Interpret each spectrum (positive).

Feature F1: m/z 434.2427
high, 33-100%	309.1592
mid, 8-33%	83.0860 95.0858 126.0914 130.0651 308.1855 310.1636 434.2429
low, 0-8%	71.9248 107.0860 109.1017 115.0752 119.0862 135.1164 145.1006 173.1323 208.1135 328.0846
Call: By mass alone: 173.1323 C13H17+, 130.0651 C9H8N+, 126.0914 C7H12NO+, 119.0862 C9H11+, 115.0752 C6H11O2+, 109.1017 C8H13+, 107.0860 C8H11+, 95.0858 C7H11+, 83.0860 C6H11+. Eluted at 227 s.

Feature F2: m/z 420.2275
high, 33-100%	295.1438 [C18H19N2O2+]
mid, 8-33%	296.1470 420.2278 [C25H30N3O3+ (precursor)]
low, 0-8%	55.0550 83.0861 [C6H11+] 126.0915 [C7H12NO+] 130.0653 235.1217
Call: Likely formula C25H29N3O3 ([M+H]+, ion C25H30N3O3+). Eluted at 228 s.

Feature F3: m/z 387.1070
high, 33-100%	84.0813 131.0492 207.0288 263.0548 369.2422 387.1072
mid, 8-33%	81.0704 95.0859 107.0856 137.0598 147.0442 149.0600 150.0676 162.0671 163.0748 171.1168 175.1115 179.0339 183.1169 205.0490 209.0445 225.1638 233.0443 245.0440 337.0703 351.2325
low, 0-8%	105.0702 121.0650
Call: By mass alone: 171.1168 C13H15+, 137.0598 C8H9O2+, 121.0650 C8H9O+, 107.0856 C8H11+, 105.0702 C8H9+, 95.0859 C7H11+, 84.0813 C5H10N+, 81.0704 C6H9+. Often a marker: 84.0813 (lysine or pipecolate immonium); isomers are possible. Eluted at 230 s.

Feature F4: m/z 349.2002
high, 33-100%	157.1011 [C12H13+] 209.1328
mid, 8-33%	81.0703 [C6H9+] 93.0704 [C7H9+] 95.0859 [C7H11+] 105.0700 [C8H9+] 109.1015 [C8H13+] 119.0850 [C9H11+] 121.1013 [C9H13+] 145.1015 [C11H13+] 147.1166 [C11H15+] 155.0855 [C12H11+] 159.1169 [C12H15+] 171.1171 [C13H15+] 183.1167 [C14H15+] 195.1165 197.1325 [C15H17+] 211.1484 [C16H19+] 223.1478 [C17H19+] 235.1468 237.1631 [C18H21+] 250.1709 [C19H22+•] 251.1784 269.1897 [C19H25O+ (CH4O4 lost)] 287.1987 304.1972 315.1971 333.2152
Call: Likely formula C20H28O5 ([M+H]+, ion C20H29O5+). A better scan would help confirm this. Eluted at 233 s.

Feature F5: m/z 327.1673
high, 33-100%	202.0837 [C10H13NNaO2+] 327.1677 [C17H24N2NaO3+ (precursor)]
low, 0-8%	67.0547 81.0705 [C6H9+] 83.0858 95.0858 107.0857 [C8H11+] 121.1009 [C9H13+] 131.0856 133.1012 [C10H13+] 143.0856 145.1007 [C11H13+] 146.0575 [C7H9NNaO+] 147.0651 147.1163 [C11H15+] 148.0735 157.1010 159.1169 [C12H15+] 161.1325 [C12H17+] 171.1165 [C13H15+] 184.0746 185.1324 [C14H17+] 203.0889 253.1945 254.1996 281.1546 281.2261 309.2208
Call: Best ion formula, uncertain: C17H24N2NaO3+. A better scan would help confirm this. Eluted at 235 s.

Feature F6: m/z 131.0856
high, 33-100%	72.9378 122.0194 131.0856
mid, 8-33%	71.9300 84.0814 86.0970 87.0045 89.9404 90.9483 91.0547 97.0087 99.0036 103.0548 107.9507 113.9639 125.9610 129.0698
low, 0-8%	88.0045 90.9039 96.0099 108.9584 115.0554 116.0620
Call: Losses from the precursor: C2H4 to 103.0548. By mass alone: 129.0698 C10H9+, 103.0548 C8H7+, 91.0547 C7H7+. Often a marker: 91.0547 (benzyl or tropylium); isomers are possible. Eluted at 237 s.

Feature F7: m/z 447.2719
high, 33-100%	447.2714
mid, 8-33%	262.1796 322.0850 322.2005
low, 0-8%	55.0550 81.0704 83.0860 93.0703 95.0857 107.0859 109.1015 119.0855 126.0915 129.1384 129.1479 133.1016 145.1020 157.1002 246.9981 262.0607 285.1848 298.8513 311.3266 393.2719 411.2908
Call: Likely formula C24H40O6 ([M+Na]+, ion C24H40NaO6+). Eluted at 237 s.

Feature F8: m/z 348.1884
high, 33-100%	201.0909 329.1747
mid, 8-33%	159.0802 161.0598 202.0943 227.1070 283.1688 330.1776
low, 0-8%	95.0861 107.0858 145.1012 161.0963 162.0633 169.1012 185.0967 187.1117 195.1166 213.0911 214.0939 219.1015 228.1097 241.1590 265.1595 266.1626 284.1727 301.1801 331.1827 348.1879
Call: Likely formula C20H26O5 ([M+H]+, ion C20H27O5+). The selected precursor is its M+1 isotope peak. Eluted at 238 s.

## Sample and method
Organism: Rattus norvegicus
Instrument: Q Exactive
Preparation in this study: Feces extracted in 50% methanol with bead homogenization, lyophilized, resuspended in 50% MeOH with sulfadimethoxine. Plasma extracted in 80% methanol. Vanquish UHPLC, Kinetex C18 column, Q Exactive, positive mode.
Run details: extract: methanol-water methanol-water (1:1); strain: Sprague Dawley; latitude and longitude as deposited: 42.06 N, 87.67 W; treatment: control diet; time: time point 2; method: C18 reverse phase, positive mode, Q Exactive; material: feces
Title: ONR Primary - Stool and Plasma
Tags: ONR, GNPS, Metabolomics, Rat, Feces, Blood
MassIVE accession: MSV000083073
